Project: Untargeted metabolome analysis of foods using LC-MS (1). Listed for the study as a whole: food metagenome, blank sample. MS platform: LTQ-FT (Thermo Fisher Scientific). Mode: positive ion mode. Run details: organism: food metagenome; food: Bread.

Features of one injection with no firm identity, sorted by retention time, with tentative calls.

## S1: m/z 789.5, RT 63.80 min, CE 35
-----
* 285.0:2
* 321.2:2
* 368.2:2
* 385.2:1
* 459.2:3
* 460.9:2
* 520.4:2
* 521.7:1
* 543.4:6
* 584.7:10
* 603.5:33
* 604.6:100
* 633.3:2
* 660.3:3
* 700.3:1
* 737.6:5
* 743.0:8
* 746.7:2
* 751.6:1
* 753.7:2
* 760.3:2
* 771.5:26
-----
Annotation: Likely the lipid PS 36:2 (C42H78NO10P, [M+H]+). The selected precursor is its M+1 isotope peak. (p = 0.73) The spectrum may be mixed.

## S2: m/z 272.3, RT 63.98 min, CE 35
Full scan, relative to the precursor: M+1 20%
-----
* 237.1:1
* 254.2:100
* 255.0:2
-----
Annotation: Tentative composition C16H34NO2+. This scan alone may not settle the call.

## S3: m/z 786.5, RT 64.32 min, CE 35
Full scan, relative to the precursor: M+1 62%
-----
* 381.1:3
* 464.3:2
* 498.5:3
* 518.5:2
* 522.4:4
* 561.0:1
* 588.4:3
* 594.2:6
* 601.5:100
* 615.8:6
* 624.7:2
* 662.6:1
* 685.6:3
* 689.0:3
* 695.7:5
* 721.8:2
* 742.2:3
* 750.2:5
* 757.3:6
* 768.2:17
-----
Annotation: C42H77NO10P+; most likely C42H76NO10P as [M+H]+. No structure assigned. (p = 0.75)

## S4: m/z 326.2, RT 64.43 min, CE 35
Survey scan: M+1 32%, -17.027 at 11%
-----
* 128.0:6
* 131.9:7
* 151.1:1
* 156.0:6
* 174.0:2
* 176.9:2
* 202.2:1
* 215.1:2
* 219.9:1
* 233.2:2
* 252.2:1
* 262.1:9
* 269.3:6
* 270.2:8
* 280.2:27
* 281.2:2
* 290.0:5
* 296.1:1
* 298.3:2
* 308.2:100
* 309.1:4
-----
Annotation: Tentative composition C18H32NO4+. (p = 0.55)

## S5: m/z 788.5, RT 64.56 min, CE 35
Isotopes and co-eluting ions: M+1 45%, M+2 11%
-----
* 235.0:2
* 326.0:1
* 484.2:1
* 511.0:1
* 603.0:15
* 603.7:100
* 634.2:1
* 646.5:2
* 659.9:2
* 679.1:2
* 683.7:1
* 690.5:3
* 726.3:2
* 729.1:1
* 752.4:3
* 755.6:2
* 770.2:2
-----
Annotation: Tentative composition C42H79NO10P+. This scan alone may not settle the call.

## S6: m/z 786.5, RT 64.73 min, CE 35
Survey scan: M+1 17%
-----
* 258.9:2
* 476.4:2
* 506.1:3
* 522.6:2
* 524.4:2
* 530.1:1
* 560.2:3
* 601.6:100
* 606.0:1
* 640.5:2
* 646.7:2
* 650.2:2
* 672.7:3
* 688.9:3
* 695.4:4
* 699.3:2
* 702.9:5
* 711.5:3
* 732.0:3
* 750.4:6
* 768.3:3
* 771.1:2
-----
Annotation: Tentative composition C42H77NO10P+. This scan alone may not settle the call. (p = 0.77)

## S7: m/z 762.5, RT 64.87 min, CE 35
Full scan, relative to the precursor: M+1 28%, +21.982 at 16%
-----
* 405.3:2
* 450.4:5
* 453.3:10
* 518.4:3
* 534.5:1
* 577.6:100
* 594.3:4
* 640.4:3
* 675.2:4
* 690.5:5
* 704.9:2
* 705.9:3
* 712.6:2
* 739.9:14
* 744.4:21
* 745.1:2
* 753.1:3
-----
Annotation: Tentatively the lipid PS 34:1 (C40H76NO10P, [M+H]+). This scan alone may not settle the call. (p = 0.69)

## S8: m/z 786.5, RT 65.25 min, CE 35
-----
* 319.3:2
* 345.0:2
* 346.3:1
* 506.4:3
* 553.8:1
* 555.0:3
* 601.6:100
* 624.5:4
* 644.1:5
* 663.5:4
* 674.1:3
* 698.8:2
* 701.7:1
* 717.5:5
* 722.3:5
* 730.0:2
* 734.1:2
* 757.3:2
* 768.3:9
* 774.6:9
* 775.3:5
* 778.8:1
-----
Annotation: Tentative composition C42H77NO10P+. This scan alone may not settle the call. (p = 0.76)
